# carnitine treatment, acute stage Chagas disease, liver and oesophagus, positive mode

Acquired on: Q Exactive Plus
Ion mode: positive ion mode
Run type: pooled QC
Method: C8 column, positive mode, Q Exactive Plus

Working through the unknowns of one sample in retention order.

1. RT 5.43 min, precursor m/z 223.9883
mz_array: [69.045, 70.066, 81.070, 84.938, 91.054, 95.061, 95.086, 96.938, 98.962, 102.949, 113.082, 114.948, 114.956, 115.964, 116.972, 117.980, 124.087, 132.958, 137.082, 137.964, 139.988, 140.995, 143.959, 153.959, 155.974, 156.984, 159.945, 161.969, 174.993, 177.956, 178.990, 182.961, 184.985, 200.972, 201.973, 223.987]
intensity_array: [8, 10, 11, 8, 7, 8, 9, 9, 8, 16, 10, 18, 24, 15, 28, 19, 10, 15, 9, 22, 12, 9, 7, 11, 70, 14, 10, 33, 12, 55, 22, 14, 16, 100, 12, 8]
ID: Reads as inorganic or metal-containing ion. Confidence 0.65.

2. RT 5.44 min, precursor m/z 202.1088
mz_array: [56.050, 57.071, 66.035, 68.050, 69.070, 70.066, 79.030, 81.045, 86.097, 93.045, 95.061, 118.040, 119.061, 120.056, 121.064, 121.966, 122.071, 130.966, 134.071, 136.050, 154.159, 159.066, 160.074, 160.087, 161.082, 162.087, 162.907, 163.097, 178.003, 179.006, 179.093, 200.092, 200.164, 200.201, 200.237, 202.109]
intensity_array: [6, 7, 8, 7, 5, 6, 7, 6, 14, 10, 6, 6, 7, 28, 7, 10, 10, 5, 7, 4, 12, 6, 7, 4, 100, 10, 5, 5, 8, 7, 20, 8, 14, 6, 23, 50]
annotation: ["C3H6N+ loss of C7H6N4", "C4H9+ loss of C6H3N5", "C4H4N+ loss of C6H8N4", "C4H6N+ loss of C6H6N4", "C5H9+ loss of C5H3N5", "C4H8N+ loss of C6H4N4", "C4H3N2+ loss of C6H9N3", "C4H5N2+ loss of C6H7N3", null, "C5H5N2+ loss of C5H7N3", "C5H7N2+ loss of C5H5N3", "C6H4N3+ loss of C4H8N2", "C7H7N2+ loss of C3H5N3", "C6H6N3+ loss of C4H6N2", null, null, "C6H8N3+ loss of C4H4N2", null, "C7H8N3+ loss of C3H4N2", null, null, "C8H7N4+ loss of C2H5N", null, "C9H10N3+ loss of CH2N2", "C8H9N4+ loss of C2H3N", null, null, "C8H11N4+ loss of C2HN", null, null, null, null, null, null, null, "C10H12N5+ precursor"]
ID: Best ion formula, uncertain: C10H12N5+. Confidence 0.60.

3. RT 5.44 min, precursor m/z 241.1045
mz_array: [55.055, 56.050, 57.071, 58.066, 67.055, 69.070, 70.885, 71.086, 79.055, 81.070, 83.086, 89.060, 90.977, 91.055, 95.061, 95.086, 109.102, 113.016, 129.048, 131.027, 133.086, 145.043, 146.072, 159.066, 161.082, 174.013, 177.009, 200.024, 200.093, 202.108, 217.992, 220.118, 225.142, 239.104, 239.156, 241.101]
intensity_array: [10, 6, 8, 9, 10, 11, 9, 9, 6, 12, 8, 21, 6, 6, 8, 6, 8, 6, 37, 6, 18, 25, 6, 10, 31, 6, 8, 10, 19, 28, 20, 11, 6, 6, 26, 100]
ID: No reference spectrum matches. Formula: undetermined. By mass alone: 133.086 C6H13O3+, 109.102 C8H13+, 95.086 C7H11+, 95.061 C5H7N2+, 91.055 C7H7+, 89.060 C4H9O2+, 83.086 C6H11+, 81.070 C6H9+, 79.055 C6H7+, 71.086 C5H11+, 69.070 C5H9+, 67.055 C5H7+, 57.071 C4H9+, 55.055 C4H7+. Often a marker: 133.086 (polyethylene glycol unit), 91.055 (benzyl or tropylium), 89.060 (polyethylene glycol unit); isomers are possible.

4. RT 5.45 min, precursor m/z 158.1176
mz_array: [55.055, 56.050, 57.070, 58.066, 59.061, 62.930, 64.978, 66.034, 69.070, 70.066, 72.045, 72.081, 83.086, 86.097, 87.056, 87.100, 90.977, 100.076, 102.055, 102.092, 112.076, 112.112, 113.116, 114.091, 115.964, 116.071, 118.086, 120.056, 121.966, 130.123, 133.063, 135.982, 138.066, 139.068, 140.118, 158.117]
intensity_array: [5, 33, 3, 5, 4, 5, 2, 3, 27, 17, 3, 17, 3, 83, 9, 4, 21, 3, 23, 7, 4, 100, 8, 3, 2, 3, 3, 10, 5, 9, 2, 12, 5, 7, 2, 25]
annotation: ["C4H7+ loss of C4H9NO2", "C3H6N+ loss of C5H10O2", null, "C3H8N+ loss of C5H8O2", null, null, null, null, "C5H9+ loss of C3H7NO2", "C4H8N+ loss of C4H8O2", null, "C4H10N+ loss of C4H6O2", null, "C5H12N+ loss of C3H4O2", null, null, null, null, "C4H8NO2+ loss of C4H8", "C5H12NO+ loss of C3H4O", null, "C7H14N+ loss of CH2O2", null, null, null, null, null, null, null, "C7H16NO+ loss of CO", null, null, null, null, null, "C8H16NO2+ precursor"]
ID: Likely formula C8H15NO2 ([M+H]+, ion C8H16NO2+). Confidence 0.85.
Chance of each structure for C8H15NO2 [M+H]+: 2-(ethenylamino)-4-methylpentanoic acid, C=CNC(CC(C)C)C(=O)O: 0.13; 2-methyl-4-(2-methylpropyl)-1,3-oxazolidin-5-one, CC(C)CC1NC(C)OC1=O: 0.04; something else: 0.83

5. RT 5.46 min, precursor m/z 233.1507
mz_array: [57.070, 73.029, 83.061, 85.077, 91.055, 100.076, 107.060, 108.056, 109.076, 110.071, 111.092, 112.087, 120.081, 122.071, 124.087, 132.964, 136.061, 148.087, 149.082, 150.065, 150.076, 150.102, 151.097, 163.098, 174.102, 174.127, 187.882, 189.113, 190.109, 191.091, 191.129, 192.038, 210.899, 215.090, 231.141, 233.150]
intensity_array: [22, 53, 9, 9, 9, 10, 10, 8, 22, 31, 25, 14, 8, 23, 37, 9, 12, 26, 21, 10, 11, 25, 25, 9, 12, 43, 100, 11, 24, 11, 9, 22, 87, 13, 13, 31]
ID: Best ion formula, uncertain: C11H17N6+. Another ion of the same compound would help confirm this.

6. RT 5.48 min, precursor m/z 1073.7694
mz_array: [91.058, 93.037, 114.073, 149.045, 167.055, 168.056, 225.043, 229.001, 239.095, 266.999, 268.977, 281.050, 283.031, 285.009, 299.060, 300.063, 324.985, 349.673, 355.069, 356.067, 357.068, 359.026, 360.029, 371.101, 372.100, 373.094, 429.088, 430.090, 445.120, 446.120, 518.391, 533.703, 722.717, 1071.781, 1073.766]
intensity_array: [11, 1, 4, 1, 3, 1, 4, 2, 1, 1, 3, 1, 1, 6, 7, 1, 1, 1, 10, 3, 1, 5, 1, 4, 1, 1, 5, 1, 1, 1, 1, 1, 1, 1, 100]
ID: Reads as siloxane background ion. Confidence 0.95.

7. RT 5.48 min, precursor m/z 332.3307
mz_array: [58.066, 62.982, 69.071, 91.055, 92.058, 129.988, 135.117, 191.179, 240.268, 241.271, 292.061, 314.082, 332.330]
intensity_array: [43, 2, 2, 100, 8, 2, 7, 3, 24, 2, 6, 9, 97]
annotation: ["C3H8N+", null, null, "C7H7+", null, null, "C10H15+ loss of C13H27N", null, "C16H34N+ loss of C7H8", null, null, null, "C23H42N+ precursor"]
ID: Tentatively Benzyl-dimethyl-tetradecylammonium, CCCCCCCCCCCCCC[N+](C)(C)Cc1ccccc1 or a related isomer (C23H42N, [M]+). Likely class: Benzene and substituted derivatives. Confidence 0.60.
Chance of each structure for C23H42N [M]+: Benzyl-dimethyl-tetradecylammonium, CCCCCCCCCCCCCC[N+](C)(C)Cc1ccccc1: 0.60; something else: 0.40

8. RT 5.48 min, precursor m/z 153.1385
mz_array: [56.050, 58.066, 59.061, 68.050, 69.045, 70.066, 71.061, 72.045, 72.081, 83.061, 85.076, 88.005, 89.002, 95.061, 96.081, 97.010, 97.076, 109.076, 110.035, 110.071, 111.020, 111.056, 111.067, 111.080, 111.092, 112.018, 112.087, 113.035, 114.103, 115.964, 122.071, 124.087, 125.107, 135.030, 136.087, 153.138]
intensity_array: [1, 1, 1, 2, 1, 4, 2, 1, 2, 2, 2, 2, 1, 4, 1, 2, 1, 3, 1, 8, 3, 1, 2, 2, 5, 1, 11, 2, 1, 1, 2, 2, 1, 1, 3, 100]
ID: Best ion formula, uncertain: C9H17N2+.

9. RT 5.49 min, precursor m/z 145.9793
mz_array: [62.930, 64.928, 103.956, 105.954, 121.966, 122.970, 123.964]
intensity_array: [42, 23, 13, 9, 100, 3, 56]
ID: Reads as inorganic or metal-containing ion. Confidence 0.80.

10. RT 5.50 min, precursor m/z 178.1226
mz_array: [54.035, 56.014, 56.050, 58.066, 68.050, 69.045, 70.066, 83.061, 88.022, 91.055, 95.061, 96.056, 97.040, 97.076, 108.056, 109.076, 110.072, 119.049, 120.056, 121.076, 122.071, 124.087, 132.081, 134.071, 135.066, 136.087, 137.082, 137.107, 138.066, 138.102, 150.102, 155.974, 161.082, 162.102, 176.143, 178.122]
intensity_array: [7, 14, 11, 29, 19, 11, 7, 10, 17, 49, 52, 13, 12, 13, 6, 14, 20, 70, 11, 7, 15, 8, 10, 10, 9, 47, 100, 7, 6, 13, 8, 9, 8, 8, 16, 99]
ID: Ion formula C11H16NO+; adduct and structure open.

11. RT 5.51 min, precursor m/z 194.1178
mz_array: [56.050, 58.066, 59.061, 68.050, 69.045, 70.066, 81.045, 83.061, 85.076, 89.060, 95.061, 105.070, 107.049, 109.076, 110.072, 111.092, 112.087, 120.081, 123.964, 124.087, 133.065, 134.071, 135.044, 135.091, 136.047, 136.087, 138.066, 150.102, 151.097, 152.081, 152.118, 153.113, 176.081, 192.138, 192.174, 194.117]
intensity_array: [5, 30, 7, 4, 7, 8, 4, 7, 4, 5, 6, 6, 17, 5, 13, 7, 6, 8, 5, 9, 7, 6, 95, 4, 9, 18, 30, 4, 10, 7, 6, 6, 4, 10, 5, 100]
annotation: ["C3H6N+ loss of C8H10O2", "C3H8N+ loss of C8H8O2", null, "C4H6N+ loss of C7H10O2", null, "C4H8N+ loss of C7H8O2", null, null, null, null, null, "C8H9+ loss of C3H7NO2", "C7H7O+ loss of C4H9NO", null, null, null, null, "C8H10N+ loss of C3H6O2", null, null, "C9H9O+ loss of C2H7NO", null, "C8H7O2+ loss of C3H9N", null, null, null, null, null, null, null, null, null, null, null, null, "C11H16NO2+ precursor"]
ID: Likely formula C11H15NO2 ([M+H]+, ion C11H16NO2+). Confidence 0.82.

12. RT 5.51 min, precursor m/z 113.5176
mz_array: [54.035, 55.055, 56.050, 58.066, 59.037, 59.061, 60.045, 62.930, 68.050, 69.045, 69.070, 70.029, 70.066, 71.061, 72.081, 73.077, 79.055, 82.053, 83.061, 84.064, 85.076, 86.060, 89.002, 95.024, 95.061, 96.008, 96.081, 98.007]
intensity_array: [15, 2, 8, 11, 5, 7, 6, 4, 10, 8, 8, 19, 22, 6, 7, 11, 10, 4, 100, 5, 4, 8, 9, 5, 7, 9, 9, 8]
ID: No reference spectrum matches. Formula: undetermined.

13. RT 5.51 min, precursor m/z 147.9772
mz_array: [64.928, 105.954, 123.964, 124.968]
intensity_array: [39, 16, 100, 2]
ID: Reads as inorganic or metal-containing ion. Confidence 0.80.

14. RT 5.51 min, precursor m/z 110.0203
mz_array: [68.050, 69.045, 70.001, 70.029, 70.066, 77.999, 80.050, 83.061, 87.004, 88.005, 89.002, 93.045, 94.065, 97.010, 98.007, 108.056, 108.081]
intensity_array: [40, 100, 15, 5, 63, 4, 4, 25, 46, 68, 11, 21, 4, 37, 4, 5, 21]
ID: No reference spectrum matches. Formula: undetermined.

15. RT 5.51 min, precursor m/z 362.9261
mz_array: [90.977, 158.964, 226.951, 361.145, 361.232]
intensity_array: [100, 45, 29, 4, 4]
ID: Reads as inorganic or metal-containing ion. Confidence 0.80.

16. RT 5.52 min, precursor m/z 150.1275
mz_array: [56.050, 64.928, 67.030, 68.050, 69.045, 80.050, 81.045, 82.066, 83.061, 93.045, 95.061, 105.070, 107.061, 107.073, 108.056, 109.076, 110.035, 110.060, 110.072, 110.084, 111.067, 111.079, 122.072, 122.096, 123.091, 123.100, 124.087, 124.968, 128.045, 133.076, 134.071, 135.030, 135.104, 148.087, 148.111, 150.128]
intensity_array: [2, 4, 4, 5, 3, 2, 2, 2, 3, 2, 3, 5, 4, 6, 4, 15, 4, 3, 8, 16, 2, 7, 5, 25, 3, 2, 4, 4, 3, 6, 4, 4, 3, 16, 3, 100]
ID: Ion formula C10H16N+; adduct and structure open.
